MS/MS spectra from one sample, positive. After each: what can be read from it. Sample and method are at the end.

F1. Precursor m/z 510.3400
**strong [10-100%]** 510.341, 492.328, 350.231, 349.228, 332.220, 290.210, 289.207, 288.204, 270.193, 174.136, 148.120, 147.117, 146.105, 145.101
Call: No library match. No formula scored well. Small ions: 147.117 C11H15+, 145.101 C11H13+. Eluted at 723 s.

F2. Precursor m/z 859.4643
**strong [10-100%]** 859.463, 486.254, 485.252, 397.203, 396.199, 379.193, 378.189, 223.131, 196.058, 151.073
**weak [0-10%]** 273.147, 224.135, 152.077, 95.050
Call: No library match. No formula scored well. Small ions: 95.050 C6H7O+. Eluted at 725 s.

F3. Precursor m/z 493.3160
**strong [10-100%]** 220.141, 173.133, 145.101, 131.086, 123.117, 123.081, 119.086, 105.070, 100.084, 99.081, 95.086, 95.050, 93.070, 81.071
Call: Ion formula probably C28H45O7+. (p = 0.82). Eluted at 754 s.
Peaks:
m/z 173.133 C13H17+
m/z 145.101 C11H13+
m/z 131.086 C10H11+
m/z 123.117 C9H15+
m/z 123.081 C8H11O+
m/z 119.086 C9H11+
m/z 105.070 C8H9+
m/z 99.081 C6H11O+
m/z 95.086 C7H11+
m/z 95.050 C6H7O+
m/z 93.070 C7H9+
m/z 81.071 C6H9+

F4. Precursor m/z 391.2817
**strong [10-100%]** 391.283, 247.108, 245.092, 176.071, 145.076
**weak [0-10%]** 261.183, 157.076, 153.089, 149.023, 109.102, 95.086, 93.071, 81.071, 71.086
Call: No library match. No formula scored well. Small ions: 157.076 C10H9N2+, 145.076 C9H9N2+, 109.102 C8H13+, 95.086 C7H11+. Eluted at 763 s.

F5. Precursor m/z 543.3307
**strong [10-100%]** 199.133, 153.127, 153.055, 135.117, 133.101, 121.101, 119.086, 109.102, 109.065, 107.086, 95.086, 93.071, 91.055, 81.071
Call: Likely formula C32H46O7 ([M+H]+, ion C32H47O7+). (p = 0.78). Eluted at 772 s.
Peaks:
m/z 199.133 C11H19O3+
m/z 153.127 C10H17O+
m/z 153.055 C8H9O3+
m/z 135.117 C10H15+
m/z 133.101 C10H13+
m/z 121.101 C9H13+
m/z 119.086 C9H11+
m/z 109.102 C8H13+
m/z 109.065 C7H9O+
m/z 107.086 C8H11+
m/z 95.086 C7H11+
m/z 93.071 C7H9+
m/z 91.055 C7H7+
m/z 81.071 C6H9+

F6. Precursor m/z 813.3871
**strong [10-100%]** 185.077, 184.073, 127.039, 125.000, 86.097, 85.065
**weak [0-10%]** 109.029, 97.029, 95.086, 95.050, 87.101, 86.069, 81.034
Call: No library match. No formula scored well. Small ions: 127.039 C6H7O3+, 109.029 C6H5O2+, 97.029 C5H5O2+, 85.065 C5H9O+. Eluted at 777 s.

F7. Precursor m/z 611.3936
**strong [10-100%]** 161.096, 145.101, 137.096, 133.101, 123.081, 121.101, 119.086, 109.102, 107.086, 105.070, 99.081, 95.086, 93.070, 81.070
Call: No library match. Tentative formulas, best first: C37H55O7+, score 0.84. The first would be C37H54O7 as [M+H]+. If C37H55O7+: fragments: 161.096 C11H13O+, 145.101 C11H13+, 137.096 C9H13O+, 133.101 C10H13+, 123.081 C8H11O+, 121.101 C9H13+, 119.086 C9H11+, 109.102 C8H13+, 107.086 C8H11+, 105.070 C8H9+, 99.081 C6H11O+, 95.086 C7H11+, 93.070 C7H9+, 81.070 C6H9+. Eluted at 779 s.

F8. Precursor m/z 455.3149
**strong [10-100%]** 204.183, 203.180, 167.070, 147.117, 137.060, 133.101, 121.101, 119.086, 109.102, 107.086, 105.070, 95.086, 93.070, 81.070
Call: Likely formula C29H42O4 ([M+H]+, ion C29H43O4+). (p = 0.76). Eluted at 785 s.
Peaks:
m/z 203.180 C15H23+
m/z 167.070 C9H11O3+
m/z 147.117 C11H15+
m/z 137.060 C8H9O2+
m/z 133.101 C10H13+
m/z 121.101 C9H13+
m/z 119.086 C9H11+
m/z 109.102 C8H13+
m/z 107.086 C8H11+
m/z 105.070 C8H9+
m/z 95.086 C7H11+
m/z 93.070 C7H9+
m/z 81.070 C6H9+

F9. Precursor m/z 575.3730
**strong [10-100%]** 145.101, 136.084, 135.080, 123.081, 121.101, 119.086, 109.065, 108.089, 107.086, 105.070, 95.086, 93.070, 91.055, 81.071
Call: Ion formula probably C37H51O5+. (p = 0.79). Eluted at 787 s.
Peaks:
m/z 145.101 C11H13+
m/z 135.080 C9H11O+
m/z 123.081 C8H11O+
m/z 121.101 C9H13+
m/z 119.086 C9H11+
m/z 109.065 C7H9O+
m/z 107.086 C8H11+
m/z 105.070 C8H9+
m/z 95.086 C7H11+
m/z 93.070 C7H9+
m/z 91.055 C7H7+
m/z 81.071 C6H9+

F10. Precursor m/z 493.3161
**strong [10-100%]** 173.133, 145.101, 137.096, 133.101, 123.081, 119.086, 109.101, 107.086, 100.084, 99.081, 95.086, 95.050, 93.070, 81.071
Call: Ion formula probably C28H45O7+. (p = 0.82). Eluted at 790 s.
Peaks:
m/z 173.133 C13H17+
m/z 145.101 C11H13+
m/z 137.096 C9H13O+
m/z 133.101 C10H13+
m/z 123.081 C8H11O+
m/z 119.086 C9H11+
m/z 109.101 C8H13+
m/z 107.086 C8H11+
m/z 99.081 C6H11O+
m/z 95.086 C7H11+
m/z 95.050 C6H7O+
m/z 93.070 C7H9+
m/z 81.071 C6H9+

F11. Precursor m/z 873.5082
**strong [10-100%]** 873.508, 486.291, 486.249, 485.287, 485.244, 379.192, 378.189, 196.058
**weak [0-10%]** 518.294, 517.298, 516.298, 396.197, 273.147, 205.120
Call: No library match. No formula scored well. Eluted at 792 s.

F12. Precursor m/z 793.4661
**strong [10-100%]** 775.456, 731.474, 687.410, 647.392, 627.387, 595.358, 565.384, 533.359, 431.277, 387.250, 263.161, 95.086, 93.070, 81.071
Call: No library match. No formula scored well. Mass differences fit H2O to 775.456. Small ions: 95.086 C7H11+, 93.070 C7H9+. Eluted at 810 s.

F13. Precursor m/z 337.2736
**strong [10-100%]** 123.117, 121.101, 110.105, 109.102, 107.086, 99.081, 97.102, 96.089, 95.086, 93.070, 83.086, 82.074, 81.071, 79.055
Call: A weak lead: MG 18:2, C21H38O4, [M+H-H2O]+. (p = 0.55). Eluted at 813 s.
Peaks:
m/z 123.117 C9H15+
m/z 121.101 C9H13+
m/z 109.102 C8H13+
m/z 107.086 C8H11+
m/z 99.081 C6H11O+
m/z 97.102 C7H13+
m/z 95.086 C7H11+
m/z 93.070 C7H9+
m/z 83.086 C6H11+
m/z 81.071 C6H9+
m/z 79.055 C6H7+

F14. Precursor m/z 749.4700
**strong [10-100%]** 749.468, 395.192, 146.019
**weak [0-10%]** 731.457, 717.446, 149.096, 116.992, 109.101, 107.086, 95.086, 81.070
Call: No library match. Tentative formulas, best first: C42H66N2NaO8+, score 0.16. Eluted at 813 s.

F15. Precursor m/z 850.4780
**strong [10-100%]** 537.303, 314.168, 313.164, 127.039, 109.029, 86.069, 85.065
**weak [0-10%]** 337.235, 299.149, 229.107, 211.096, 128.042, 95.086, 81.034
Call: Likely formula C41H68O17 ([M+NH4]+, ion C41H72NO17+). (p = 0.89). Eluted at 817 s.
Peaks:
m/z 314.168 C23H22O+•
m/z 313.164 C16H25O6+
m/z 299.149 C15H23O6+
m/z 229.107 C11H17O5+
m/z 211.096 C11H15O4+
m/z 127.039 C6H7O3+
m/z 109.029 C6H5O2+
m/z 95.086 C7H11+
m/z 85.065 C5H9O+
m/z 81.034 C5H5O+
Ranked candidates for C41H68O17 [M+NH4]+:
CC(C)CC(=O)OCC1OC(OC2(COC(=O)CC(C)C)OC(OC(=O)CC(C)C)C(OC(=O)CC(C)C)C2OC(=O)CC(C)C)C(OC(=O)CC(C)C)C(O)C1O, p=0.08
CC(C)CC(=O)OCC1(OC2OC(CO)C(OC(=O)CC(C)C)C(O)C2OC(=O)CC(C)C)OC(OC(=O)CC(C)C)C(OC(=O)CC(C)C)C1OC(=O)CC(C)C, p=0.04
CC(C)CC(=O)OCC1(OC2OC(CO)C(O)C(OC(=O)CC(C)C)C2OC(=O)CC(C)C)OC(OC(=O)CC(C)C)C(OC(=O)CC(C)C)C1OC(=O)CC(C)C, p=0.03
none of these, p=0.85

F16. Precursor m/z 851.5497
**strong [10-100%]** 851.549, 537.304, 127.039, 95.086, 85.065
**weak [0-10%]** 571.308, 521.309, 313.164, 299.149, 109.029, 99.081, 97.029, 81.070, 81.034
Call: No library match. No formula scored well. Small ions: 127.039 C6H7O3+, 109.029 C6H5O2+, 99.081 C6H11O+, 97.029 C5H5O2+, 95.086 C7H11+, 81.070 C6H9+. Eluted at 823 s.

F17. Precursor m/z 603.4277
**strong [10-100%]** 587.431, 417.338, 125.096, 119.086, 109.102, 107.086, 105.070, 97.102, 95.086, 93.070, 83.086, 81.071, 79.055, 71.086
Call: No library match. No formula scored well. Small ions: 125.096 C8H13O+, 119.086 C9H11+, 109.102 C8H13+, 107.086 C8H11+, 105.070 C8H9+, 97.102 C7H13+, 95.086 C7H11+, 93.070 C7H9+. Eluted at 827 s.

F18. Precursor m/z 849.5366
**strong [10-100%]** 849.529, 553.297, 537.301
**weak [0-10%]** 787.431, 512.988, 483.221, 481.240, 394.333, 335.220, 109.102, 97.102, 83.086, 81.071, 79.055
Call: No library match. No formula scored well. Small ions: 109.102 C8H13+, 97.102 C7H13+, 79.055 C6H7+. Eluted at 837 s.

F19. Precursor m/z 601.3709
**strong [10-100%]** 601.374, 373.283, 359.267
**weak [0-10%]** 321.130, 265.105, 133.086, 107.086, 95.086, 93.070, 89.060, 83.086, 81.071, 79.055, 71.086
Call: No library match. No formula scored well. Small ions: 107.086 C8H11+, 95.086 C7H11+, 93.070 C7H9+, 89.060 C4H9O2+, 79.055 C6H7+. Eluted at 841 s.

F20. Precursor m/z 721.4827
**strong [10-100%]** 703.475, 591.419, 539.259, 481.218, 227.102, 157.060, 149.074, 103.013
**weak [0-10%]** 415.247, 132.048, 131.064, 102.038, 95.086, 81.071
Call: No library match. No formula scored well. Eluted at 850 s.

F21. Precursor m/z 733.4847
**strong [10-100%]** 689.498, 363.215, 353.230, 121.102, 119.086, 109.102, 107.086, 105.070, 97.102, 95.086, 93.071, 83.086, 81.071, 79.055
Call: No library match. No formula scored well. Small ions: 121.102 C9H13+, 119.086 C9H11+, 109.102 C8H13+, 107.086 C8H11+, 105.070 C8H9+, 97.102 C7H13+, 83.086 C6H11+. Eluted at 852 s.

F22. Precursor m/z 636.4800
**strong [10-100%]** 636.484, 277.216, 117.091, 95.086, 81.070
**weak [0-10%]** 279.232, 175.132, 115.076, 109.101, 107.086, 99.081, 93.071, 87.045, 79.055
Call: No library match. No formula scored well. Small ions: 117.091 C6H13O2+, 115.076 C6H11O2+, 109.101 C8H13+, 107.086 C8H11+, 99.081 C6H11O+, 95.086 C7H11+, 81.070 C6H9+, 79.055 C6H7+. Eluted at 853 s.

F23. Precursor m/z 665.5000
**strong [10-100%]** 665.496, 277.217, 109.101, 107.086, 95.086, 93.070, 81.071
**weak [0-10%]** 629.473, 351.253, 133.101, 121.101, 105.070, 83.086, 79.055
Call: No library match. No formula scored well. Small ions: 133.101 C10H13+, 121.101 C9H13+, 109.101 C8H13+, 107.086 C8H11+, 105.070 C8H9+, 95.086 C7H11+, 93.070 C7H9+, 83.086 C6H11+. Eluted at 856 s.

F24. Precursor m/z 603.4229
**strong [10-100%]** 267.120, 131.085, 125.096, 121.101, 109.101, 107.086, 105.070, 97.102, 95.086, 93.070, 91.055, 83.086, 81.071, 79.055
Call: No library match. No formula scored well. Small ions: 131.085 C10H11+, 125.096 C8H13O+, 121.101 C9H13+, 109.101 C8H13+, 107.086 C8H11+, 105.070 C8H9+, 97.102 C7H13+, 95.086 C7H11+, 93.070 C7H9+, 91.055 C7H7+. Eluted at 857 s.

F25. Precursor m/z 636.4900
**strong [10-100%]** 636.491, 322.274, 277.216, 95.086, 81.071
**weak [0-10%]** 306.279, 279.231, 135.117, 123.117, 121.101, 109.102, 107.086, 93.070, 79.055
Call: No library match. No formula scored well. Small ions: 135.117 C10H15+, 123.117 C9H15+, 121.101 C9H13+, 109.102 C8H13+, 107.086 C8H11+, 95.086 C7H11+, 93.070 C7H9+. Eluted at 865 s.

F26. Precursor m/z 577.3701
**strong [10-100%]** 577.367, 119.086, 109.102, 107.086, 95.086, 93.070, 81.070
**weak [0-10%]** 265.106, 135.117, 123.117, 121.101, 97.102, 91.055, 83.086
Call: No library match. No formula scored well. Small ions: 135.117 C10H15+, 123.117 C9H15+, 121.101 C9H13+, 119.086 C9H11+, 109.102 C8H13+, 107.086 C8H11+, 97.102 C7H13+, 95.086 C7H11+, 93.070 C7H9+, 91.055 C7H7+, 81.070 C6H9+. Eluted at 867 s.

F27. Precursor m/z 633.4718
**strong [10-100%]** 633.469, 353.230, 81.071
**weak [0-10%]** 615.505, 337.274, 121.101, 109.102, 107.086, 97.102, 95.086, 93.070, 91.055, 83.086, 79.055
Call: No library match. No formula scored well. Small ions: 121.101 C9H13+, 109.102 C8H13+, 107.086 C8H11+, 97.102 C7H13+, 95.086 C7H11+, 93.070 C7H9+, 91.055 C7H7+, 83.086 C6H11+, 79.055 C6H7+. Eluted at 871 s.

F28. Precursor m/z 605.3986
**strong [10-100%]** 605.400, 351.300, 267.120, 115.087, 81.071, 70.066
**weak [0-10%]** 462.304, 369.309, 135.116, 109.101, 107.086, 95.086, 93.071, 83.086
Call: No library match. No formula scored well. Small ions: 115.087 C5H11N2O+, 109.101 C8H13+, 107.086 C8H11+, 95.086 C7H11+, 83.086 C6H11+. Eluted at 872 s.

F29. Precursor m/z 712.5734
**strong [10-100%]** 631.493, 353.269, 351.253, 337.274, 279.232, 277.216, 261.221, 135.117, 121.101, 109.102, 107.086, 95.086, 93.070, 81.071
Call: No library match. No formula scored well. Small ions: 135.117 C10H15+, 121.101 C9H13+, 109.102 C8H13+, 107.086 C8H11+, 95.086 C7H11+, 93.070 C7H9+. Eluted at 873 s.

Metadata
Species: Streptomyces scabies
Mass spectrometer: Q Exactive
Study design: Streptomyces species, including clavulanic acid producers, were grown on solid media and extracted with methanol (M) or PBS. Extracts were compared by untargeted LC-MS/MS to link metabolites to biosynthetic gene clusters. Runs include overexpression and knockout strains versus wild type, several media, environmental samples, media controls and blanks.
Sample: medium: OBA; genotype: knockout; extract: methanol
Dataset: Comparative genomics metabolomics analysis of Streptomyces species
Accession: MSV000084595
